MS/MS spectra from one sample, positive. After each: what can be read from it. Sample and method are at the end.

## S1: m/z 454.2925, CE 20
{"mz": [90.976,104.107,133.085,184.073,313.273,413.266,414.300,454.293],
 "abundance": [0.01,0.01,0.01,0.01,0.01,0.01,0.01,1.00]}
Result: Ion formula probably C21H45NO7P+.
Peak assignments: 104.107 C5H14NO+ | 133.085 C6H13O3+ | 184.073 C5H15NO4P+ | 313.273 C19H37O3+ (loss of C2H8NO4P) | 413.266 C19H42O7P+ (loss of C2H3N) | 454.293 precursor

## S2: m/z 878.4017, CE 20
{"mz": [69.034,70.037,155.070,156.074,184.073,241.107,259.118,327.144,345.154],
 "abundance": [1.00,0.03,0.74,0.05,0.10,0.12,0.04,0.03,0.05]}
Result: C40H64NO20+; most likely C40H60O20 as [M+NH4]+. No structure assigned.
Ranked candidates for C40H60O20 [M+NH4]+: CC1CC(=O)OC(C)CC(=O)OC(C)CC(=O)OC(C)CC(=O)OC(C)CC(=O)OC(C)CC(=O)OC(C)CC(=O)OC(C)CC(=O)OC(C)CC(=O)OC(C)CC(=O)O1 (in silico) 0.20 | other 0.80
Peak assignments: 69.034 C4H5O+ | 155.070 C8H11O3+ | 241.107 C12H17O5+ | 259.118 C12H19O6+ | 345.154 C16H25O8+

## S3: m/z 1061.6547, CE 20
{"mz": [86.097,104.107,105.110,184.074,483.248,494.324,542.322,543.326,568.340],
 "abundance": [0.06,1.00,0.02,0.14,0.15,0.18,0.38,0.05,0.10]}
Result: Ion formula probably C52H100N2NaO14P2+.
Peak assignments: 86.097 C5H12N+ | 104.107 C5H14NO+

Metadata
Study organism: Homo sapiens
Data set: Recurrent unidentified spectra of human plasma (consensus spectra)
